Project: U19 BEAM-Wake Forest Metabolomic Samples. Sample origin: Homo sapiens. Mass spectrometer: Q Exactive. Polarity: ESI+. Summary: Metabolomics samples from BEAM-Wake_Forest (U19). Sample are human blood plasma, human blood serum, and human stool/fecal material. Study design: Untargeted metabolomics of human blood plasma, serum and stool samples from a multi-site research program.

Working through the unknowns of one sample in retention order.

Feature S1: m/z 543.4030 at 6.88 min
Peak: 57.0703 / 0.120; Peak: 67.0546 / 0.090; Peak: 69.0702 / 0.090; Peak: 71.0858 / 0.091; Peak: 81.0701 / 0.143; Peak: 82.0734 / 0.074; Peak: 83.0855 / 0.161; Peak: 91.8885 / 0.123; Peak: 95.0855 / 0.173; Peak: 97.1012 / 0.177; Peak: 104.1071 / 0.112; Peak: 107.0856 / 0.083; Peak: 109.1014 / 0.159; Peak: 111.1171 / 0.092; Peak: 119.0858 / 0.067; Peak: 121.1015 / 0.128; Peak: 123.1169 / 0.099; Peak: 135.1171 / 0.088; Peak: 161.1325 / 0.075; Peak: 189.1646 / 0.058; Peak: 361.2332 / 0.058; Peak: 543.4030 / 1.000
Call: Best ion formula, uncertain: C34H55O5+. A better scan would help confirm this. Estimated probability 0.78.

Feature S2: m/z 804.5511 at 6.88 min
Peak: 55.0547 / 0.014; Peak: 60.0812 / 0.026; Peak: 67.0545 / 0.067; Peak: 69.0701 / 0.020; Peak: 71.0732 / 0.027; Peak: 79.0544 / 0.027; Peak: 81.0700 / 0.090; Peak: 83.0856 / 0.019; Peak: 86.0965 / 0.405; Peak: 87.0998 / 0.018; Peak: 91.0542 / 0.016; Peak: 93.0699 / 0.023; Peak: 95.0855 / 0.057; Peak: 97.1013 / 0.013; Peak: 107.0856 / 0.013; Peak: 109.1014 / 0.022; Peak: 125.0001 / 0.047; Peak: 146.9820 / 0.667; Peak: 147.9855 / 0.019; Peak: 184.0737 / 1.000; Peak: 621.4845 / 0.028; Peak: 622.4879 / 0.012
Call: Best ion formula, uncertain: C44H80NNaO8P+. Estimated probability 0.88.

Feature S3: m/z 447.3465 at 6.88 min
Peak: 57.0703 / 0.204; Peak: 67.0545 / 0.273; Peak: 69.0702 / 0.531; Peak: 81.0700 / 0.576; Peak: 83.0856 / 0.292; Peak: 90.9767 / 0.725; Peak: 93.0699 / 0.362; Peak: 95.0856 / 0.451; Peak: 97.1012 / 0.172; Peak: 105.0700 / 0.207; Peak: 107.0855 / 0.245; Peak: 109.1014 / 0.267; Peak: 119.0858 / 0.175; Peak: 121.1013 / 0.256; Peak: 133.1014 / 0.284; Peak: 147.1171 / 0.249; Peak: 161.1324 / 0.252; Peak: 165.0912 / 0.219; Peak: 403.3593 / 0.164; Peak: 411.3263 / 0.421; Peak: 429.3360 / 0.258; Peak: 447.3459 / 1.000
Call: Best ion formula, uncertain: C28H47O4+. Estimated probability 0.89.

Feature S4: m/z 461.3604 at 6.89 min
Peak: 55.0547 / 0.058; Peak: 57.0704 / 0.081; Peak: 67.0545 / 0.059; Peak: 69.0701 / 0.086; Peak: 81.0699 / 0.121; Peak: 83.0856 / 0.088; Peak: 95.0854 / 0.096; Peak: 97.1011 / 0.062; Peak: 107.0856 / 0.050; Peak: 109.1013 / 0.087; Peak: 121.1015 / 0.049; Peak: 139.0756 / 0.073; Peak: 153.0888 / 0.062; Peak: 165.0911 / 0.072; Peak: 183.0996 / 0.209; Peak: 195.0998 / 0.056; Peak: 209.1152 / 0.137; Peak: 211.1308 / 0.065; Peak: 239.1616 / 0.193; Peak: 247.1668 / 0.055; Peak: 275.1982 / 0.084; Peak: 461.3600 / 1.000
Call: Formula candidates: C27H50NaO4+ 0.16. Fragments with one fitting formula: 95.0854 C7H11+, 83.0856 C6H11+, 81.0699 C6H9+.

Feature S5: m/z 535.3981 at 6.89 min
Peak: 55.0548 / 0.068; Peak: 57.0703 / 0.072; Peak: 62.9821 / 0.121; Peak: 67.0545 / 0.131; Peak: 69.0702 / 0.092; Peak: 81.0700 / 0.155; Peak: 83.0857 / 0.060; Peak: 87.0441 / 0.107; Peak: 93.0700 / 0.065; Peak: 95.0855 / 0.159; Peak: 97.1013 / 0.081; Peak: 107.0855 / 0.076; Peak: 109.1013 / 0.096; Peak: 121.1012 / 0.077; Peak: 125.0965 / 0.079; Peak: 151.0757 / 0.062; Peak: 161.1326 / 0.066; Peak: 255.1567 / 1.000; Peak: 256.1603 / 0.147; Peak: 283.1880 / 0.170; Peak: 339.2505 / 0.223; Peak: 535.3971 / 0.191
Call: Fragments with one fitting formula: 95.0855 C7H11+, 81.0700 C6H9+, 67.0545 C5H7+.

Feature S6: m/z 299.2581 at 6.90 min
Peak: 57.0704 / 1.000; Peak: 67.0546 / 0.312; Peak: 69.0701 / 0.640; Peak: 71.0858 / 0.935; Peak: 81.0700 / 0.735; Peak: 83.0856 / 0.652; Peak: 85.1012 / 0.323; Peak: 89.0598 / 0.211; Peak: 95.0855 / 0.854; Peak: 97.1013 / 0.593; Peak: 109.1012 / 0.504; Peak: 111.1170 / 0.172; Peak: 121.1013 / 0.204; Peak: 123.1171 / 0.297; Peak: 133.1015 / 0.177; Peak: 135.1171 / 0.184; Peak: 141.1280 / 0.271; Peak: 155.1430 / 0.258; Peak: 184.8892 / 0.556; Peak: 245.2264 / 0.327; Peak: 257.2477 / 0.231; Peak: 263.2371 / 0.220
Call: Ion C18H35O3+, likely [M+H]+ of C18H34O3; structure open. Estimated probability 0.83.
Chance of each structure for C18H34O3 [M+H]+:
  9-Oxooctadecanoic acid, CCCCCCCCCC(=O)CCCCCCCC(=O)O: 0.30
  10-Oxooctadecanoic acid, CCCCCCCCC(=O)CCCCCCCCC(=O)O: 0.05
  FA 18:1+1O, CCCCCCCCC1OC1CCCCCCCC(=O)O: 0.04
  other: 0.61

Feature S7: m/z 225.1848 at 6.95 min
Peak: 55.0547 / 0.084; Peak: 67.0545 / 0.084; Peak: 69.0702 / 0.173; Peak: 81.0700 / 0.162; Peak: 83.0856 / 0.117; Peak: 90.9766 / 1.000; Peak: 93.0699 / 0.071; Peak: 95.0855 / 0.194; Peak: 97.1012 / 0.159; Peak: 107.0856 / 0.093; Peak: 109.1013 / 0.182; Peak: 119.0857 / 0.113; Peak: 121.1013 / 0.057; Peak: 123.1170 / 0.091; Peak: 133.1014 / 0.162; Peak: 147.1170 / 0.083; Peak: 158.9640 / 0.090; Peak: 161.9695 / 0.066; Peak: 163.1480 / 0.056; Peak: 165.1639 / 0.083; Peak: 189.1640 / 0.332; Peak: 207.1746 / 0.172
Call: Composition C14H25O2+; not identified further. Estimated probability 1.00.

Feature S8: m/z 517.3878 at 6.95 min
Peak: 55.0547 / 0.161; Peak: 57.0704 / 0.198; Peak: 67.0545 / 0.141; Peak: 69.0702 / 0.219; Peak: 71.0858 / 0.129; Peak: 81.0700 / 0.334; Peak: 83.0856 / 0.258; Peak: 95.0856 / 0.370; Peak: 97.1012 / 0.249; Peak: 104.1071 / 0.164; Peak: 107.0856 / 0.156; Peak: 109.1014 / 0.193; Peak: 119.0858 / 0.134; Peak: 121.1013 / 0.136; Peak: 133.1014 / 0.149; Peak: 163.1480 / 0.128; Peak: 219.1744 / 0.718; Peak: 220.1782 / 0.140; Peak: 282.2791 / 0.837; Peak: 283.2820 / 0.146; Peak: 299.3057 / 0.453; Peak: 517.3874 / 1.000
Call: Best ion formula, uncertain: C32H53O5+. A better scan would help confirm this. Estimated probability 0.87.

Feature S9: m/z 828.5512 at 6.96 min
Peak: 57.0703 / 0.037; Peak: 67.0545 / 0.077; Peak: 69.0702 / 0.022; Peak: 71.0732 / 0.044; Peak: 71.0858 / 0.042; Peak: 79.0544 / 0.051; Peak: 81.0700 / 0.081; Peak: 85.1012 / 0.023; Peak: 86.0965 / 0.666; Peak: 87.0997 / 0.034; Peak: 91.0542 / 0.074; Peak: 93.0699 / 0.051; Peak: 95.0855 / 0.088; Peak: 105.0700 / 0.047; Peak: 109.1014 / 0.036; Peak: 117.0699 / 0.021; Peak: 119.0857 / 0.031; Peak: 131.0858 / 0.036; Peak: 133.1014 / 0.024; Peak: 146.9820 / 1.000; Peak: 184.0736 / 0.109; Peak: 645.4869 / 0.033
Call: A weak lead: PC 38:6, C46H80NO8P, [M+Na]+. Estimated probability 0.58.

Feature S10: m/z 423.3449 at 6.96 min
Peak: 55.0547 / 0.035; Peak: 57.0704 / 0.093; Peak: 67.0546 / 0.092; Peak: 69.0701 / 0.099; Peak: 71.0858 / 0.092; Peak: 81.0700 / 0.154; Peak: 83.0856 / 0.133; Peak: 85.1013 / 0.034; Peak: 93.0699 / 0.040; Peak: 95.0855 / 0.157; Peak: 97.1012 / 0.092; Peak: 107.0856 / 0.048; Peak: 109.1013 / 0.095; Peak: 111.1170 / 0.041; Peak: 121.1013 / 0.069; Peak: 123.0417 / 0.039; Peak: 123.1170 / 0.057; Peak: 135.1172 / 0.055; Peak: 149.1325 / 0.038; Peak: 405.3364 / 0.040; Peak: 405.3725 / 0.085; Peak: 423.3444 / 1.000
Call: Best ion formula, uncertain: C24H48NaO4+. Estimated probability 0.70.

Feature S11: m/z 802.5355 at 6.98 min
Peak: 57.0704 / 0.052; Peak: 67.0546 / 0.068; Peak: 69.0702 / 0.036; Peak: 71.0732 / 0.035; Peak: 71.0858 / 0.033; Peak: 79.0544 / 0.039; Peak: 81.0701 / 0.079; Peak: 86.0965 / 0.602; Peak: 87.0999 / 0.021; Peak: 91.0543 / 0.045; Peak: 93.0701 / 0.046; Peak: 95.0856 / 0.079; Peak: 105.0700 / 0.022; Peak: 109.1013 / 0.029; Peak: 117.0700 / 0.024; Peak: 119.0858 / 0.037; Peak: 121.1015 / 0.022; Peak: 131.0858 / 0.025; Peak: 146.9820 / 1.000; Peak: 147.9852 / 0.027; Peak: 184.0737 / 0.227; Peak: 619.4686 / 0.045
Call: Composition C44H78NNaO8P+; not identified further. Class: Glycerophospholipids. Estimated probability 0.97.

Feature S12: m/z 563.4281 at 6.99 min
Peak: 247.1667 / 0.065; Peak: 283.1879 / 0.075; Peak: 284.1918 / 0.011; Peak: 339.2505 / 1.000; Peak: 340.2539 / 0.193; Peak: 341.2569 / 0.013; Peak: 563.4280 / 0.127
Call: Best ion formula, uncertain: C32H60NaO6+. Estimated probability 0.59.

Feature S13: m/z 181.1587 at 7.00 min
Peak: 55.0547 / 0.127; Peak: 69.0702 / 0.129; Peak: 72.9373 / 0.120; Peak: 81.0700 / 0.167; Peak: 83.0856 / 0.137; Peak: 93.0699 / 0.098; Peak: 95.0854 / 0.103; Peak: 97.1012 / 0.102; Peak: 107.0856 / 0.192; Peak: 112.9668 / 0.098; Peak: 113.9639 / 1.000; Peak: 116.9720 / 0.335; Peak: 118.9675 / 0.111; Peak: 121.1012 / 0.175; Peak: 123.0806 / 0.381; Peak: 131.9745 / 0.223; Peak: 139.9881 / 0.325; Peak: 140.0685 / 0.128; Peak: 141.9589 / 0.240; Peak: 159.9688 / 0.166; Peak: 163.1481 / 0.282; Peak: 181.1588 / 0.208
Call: Best ion formula, uncertain: C12H21O+. Some main peaks are unassigned, so the spectrum may be mixed.

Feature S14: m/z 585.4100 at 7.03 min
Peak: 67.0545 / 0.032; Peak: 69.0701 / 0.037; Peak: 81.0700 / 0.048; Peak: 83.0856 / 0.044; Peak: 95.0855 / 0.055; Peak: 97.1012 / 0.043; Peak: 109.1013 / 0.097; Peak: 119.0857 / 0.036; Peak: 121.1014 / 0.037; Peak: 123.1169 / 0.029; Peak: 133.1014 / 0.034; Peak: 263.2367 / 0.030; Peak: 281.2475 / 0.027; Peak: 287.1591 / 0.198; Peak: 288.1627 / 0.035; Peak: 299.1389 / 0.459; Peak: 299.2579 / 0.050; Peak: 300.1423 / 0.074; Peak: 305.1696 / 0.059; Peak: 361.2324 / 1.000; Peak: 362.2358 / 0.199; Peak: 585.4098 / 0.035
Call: Best ion formula, uncertain: C31H57N2O8+. A better scan would help confirm this.

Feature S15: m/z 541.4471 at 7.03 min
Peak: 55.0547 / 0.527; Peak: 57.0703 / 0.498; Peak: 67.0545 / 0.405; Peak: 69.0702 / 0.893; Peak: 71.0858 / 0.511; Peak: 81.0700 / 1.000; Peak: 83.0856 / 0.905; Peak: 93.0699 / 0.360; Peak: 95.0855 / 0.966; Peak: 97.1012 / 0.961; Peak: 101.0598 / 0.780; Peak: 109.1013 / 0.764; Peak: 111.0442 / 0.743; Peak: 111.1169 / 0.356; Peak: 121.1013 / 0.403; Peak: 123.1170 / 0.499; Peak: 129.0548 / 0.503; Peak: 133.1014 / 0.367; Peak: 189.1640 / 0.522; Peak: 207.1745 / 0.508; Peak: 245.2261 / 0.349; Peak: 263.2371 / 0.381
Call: Best ion formula, uncertain: C32H61O6+. Another ion of the same compound would help confirm this. Estimated probability 0.74.
